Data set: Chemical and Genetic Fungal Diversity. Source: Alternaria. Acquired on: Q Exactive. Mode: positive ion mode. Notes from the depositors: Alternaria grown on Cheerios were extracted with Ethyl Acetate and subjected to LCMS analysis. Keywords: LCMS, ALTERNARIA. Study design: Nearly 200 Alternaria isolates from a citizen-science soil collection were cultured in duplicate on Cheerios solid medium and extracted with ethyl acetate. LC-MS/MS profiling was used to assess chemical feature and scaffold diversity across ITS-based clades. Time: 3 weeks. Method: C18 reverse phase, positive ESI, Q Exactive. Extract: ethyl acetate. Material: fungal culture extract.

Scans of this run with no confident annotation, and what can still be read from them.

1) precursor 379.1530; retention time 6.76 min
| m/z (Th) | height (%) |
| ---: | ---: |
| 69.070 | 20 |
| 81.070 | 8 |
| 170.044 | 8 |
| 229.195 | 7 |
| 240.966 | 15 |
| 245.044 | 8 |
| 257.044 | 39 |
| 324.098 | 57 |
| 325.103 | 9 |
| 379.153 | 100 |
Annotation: Ranked ion formulas (unconfirmed): C23H23O5+ (score 0.70, explains 73%). If C23H23O5+: assigned ions: 257.044 C14H9O5+, 245.044 C13H9O5+, 81.070 C6H9+, 69.070 C5H9+.

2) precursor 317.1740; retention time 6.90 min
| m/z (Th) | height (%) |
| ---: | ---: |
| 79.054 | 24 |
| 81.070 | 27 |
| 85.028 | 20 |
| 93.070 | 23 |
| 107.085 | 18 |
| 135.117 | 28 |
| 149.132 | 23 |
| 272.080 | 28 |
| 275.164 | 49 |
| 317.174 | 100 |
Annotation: Tentative composition C19H25O4+.
Peak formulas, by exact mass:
- 79.054 C6H7+
- 81.070 C6H9+
- 85.028 C4H5O2+
- 93.070 C7H9+
- 107.085 C8H11+
- 135.117 C10H15+
- 149.132 C11H17+
- 275.164 C17H23O3+ loss of C2H2O
- 317.174 precursor
Candidates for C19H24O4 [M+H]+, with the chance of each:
- 19-oxocarlactone, CC1=CC(OC=C(C=O)C=CC2=C(C)CCCC2(C)C)OC1=O (11%)
- none of these (89%)

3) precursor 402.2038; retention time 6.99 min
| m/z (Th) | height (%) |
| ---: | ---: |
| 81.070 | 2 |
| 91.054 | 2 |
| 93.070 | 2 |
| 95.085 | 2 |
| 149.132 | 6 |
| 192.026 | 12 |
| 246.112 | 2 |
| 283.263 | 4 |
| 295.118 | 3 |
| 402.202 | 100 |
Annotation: By mass alone: 149.132 C11H17+, 95.085 C7H11+, 93.070 C7H9+, 91.054 C7H7+, 81.070 C6H9+. Possible markers: 91.054 (benzyl or tropylium).

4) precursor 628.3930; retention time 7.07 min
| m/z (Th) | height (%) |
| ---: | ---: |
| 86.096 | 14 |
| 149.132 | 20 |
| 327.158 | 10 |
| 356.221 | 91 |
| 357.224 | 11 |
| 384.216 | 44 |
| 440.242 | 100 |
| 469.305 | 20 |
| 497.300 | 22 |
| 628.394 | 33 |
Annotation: Ranked ion formulas (unconfirmed): C35H54N3O7+ (score 0.83, explains 95%). The first would be C35H53N3O7 as [M+H]+. If C35H54N3O7+: main product ions: 497.300 C29H41N2O5+, 469.305 C28H41N2O4+, 440.242 C26H34NO5+, 384.216 C23H30NO4+, 356.221 C22H30NO3+, 327.158 C20H23O4+, 149.132 C11H17+, 86.096 C5H12N+.

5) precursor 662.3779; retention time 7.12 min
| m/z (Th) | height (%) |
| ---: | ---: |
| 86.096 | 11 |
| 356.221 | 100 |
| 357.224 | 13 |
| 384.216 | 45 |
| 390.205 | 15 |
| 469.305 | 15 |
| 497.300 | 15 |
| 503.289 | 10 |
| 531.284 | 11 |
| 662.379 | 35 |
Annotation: By mass alone: 86.096 C5H12N+. Ranked ion formulas (unconfirmed): C38H52N3O7+ (score 0.19, explains 94%).

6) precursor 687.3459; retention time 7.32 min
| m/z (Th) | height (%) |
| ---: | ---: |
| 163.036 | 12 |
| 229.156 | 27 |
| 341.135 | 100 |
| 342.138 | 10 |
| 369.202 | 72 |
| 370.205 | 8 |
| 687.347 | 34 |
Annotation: Ranked ion formulas (unconfirmed): C32H57NaO12P+ (score 0.25, explains 97%).

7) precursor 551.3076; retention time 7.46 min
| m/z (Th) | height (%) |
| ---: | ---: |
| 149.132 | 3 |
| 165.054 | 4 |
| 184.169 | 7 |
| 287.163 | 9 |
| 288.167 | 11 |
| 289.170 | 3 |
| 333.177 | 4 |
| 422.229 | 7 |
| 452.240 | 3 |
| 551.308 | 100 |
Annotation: By mass alone: 149.132 C11H17+. Ranked ion formulas (unconfirmed): C30H44N2NaO6+ (score 0.09, explains 89%).

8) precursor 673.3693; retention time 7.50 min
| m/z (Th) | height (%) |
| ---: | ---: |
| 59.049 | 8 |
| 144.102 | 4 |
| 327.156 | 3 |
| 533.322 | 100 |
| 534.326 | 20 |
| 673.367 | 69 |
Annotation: By mass alone: 59.049 C3H7O+.
